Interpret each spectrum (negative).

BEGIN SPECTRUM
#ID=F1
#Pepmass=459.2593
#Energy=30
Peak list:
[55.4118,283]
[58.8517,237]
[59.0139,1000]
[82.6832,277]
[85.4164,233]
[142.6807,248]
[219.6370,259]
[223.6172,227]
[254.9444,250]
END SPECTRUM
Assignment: Best ion formula, uncertain: C23H39O9-. A better scan would help confirm this. Much of the strong signal is not assigned to this ion. The spectrum may be mixed. RT = 998 s

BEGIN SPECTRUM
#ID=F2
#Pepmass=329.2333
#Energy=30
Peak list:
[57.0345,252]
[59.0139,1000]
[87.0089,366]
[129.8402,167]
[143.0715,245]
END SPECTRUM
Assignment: Best ion formula, uncertain: C18H33O5-. The spectrum may be mixed. RT = 999 s.
Annotated peaks: m/z 57.0345 C3H5O-; m/z 59.0139 C2H3O2-; m/z 87.0089 C3H3O3-; m/z 143.0715 C7H11O3-

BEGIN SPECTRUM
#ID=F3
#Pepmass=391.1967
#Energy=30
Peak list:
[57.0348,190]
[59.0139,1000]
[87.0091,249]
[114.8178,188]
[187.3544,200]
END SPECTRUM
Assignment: Ion formula C18H31O9-; adduct and structure open. RT = 999 s.
Annotated peaks: m/z 57.0348 C3H5O-; m/z 59.0139 C2H3O2-; m/z 87.0091 C3H3O3-

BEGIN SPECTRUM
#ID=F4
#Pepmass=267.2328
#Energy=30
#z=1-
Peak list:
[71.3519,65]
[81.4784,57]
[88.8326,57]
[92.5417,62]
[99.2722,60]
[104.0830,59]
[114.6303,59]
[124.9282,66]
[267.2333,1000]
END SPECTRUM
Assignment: Ion formula C17H31O2-; adduct and structure open. A better scan would help confirm this. RT = 999 s

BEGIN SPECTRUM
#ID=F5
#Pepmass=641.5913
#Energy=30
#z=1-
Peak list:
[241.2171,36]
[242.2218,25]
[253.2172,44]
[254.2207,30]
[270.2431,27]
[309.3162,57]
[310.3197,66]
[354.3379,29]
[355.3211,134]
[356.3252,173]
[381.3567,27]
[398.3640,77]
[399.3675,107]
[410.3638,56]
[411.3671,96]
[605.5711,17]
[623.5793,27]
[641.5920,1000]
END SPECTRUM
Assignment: Ion formula C39H78NO5-; adduct and structure open. The selected precursor is its M+1 isotope peak. RT = 999 s

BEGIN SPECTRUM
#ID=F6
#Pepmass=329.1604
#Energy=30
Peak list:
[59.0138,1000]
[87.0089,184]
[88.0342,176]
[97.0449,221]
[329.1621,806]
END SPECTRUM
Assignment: Best ion formula, uncertain: C16H25O7-. RT = 999 s.
Annotated peaks: m/z 59.0138 C2H3O2-; m/z 87.0089 C3H3O3-; m/z 329.1621 C16H25O7- (precursor)

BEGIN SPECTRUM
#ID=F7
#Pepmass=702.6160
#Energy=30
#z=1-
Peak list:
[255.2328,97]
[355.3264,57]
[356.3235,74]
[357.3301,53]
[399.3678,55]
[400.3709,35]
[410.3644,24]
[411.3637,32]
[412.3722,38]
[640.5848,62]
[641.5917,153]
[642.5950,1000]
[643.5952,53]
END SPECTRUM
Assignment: Best ion formula, uncertain: C41H82NO7-. The selected precursor is its M+2 isotope peak. RT = 1000 s

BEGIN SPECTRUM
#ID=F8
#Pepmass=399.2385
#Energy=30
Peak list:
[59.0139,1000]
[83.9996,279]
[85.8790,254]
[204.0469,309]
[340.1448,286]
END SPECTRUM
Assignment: Best ion formula, uncertain: C21H35O7-. Much of the strong signal is not assigned to this ion. The spectrum may be mixed. RT = 1000 s

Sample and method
Source: Caenorhabditis elegans
MS platform: Thermo Orbitrap ID-X Tribrid
Preparation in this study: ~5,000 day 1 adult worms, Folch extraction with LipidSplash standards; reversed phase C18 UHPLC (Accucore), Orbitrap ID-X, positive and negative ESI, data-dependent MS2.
Time: day 1 adult
Medium: NGM plates with OP50, 51 mM NaCl
Material: whole worms (day 1 adults)
Genotype: osm-8(dr170) mutant
Method: negative mode lipidomics, C18
Project: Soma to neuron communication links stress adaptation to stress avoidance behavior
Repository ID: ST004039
